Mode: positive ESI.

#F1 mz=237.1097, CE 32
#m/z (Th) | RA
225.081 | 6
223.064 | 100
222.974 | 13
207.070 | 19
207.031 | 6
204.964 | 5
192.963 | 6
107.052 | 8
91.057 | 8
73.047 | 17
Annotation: Reads as siloxane background ion. (p = 0.95) The spectrum may be mixed. RT = 7.8 min

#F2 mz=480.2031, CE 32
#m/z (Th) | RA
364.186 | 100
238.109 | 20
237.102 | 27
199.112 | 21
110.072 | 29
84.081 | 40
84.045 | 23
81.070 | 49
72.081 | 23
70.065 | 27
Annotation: Low-mass fragments fit 84.081 C5H10N+, 84.045 C4H6NO+, 81.070 C6H9+, 72.081 C4H10N+, 70.065 C4H8N+. No confident formula. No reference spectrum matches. The spectrum may be mixed. RT = 7.9 min

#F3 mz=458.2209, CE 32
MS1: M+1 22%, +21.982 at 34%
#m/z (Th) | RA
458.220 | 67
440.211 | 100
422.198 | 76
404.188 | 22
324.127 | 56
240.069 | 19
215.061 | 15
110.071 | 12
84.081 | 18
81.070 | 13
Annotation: Ion formula probably C22H36NO7S+. A better scan would help confirm this. (p = 0.76). RT = 7.9 min.
Assigned peaks: m/z 458.220 precursor; m/z 440.211 C22H34NO6S+ loss of H2O; m/z 404.188 C19H32O7S+•; m/z 324.127 C16H22NO4S+; m/z 240.069 C11H14NO3S+; m/z 215.061 C9H13NO3S+•; m/z 84.081 C5H10N+; m/z 81.070 C6H9+

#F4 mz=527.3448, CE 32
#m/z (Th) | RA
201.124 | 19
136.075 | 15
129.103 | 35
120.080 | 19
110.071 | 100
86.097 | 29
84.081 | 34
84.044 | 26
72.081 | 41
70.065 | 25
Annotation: Ion C26H47N4O7+, likely [M+H]+ of C26H46N4O7; structure open. A better scan would help confirm this. (p = 0.89) The spectrum may be mixed. RT = 7.9 min.
Assigned peaks: m/z 201.124 C9H17N2O3+; m/z 136.075 C8H10NO+; m/z 129.103 C6H13N2O+; m/z 120.080 C8H10N+; m/z 110.071 C5H8N3+; m/z 86.097 C5H12N+; m/z 84.081 C5H10N+; m/z 84.044 C4H6NO+; m/z 72.081 C4H10N+; m/z 70.065 C4H8N+

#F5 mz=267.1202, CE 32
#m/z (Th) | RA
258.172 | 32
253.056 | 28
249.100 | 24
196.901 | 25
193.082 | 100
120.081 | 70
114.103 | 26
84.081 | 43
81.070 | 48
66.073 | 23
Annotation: Low-mass fragments fit 114.103 C5H12N3+, 84.081 C5H10N+, 81.070 C6H9+. No confident formula. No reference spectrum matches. The spectrum may be mixed. RT = 7.9 min

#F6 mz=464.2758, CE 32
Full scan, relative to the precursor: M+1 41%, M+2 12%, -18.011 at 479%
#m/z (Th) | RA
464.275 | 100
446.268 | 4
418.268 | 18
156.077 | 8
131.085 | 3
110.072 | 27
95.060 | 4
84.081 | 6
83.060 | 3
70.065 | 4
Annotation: Composition C24H38N3O6+; not identified further. A better scan would help confirm this. (p = 0.94). RT = 7.9 min.
Assigned peaks: m/z 464.275 precursor; m/z 156.077 C6H10N3O2+; m/z 131.085 C10H11+; m/z 110.072 C5H8N3+; m/z 95.060 C5H7N2+; m/z 84.081 C5H10N+; m/z 83.060 C4H7N2+; m/z 70.065 C4H8N+

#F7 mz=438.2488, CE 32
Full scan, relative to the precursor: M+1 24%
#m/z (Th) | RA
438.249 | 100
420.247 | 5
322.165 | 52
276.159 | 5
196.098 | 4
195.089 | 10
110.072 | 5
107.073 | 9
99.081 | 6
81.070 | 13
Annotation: Ion formula probably C23H36NO7+. (p = 0.51). RT = 7.9 min.
Assigned peaks: m/z 438.249 precursor; m/z 322.165 C17H24NO5+; m/z 276.159 C16H22NO3+; m/z 196.098 C10H14NO3+; m/z 195.089 C10H13NO3+•; m/z 107.073 C7H9N+•; m/z 99.081 C6H11O+; m/z 81.070 C6H9+

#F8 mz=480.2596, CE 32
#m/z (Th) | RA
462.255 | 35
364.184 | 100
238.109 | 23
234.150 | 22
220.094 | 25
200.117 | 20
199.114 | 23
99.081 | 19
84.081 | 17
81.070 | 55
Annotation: Low-mass fragments fit 99.081 C6H11O+, 84.081 C5H10N+, 81.070 C6H9+. No confident formula. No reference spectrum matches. The spectrum may be mixed. RT = 7.9 min

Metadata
Organism: Homo sapiens
Instrument: Thermo Q Exactive HF-X Orbitrap
Birth outcome: Live birth
Clinical group: low semen quality
Material: seminal plasma
Sample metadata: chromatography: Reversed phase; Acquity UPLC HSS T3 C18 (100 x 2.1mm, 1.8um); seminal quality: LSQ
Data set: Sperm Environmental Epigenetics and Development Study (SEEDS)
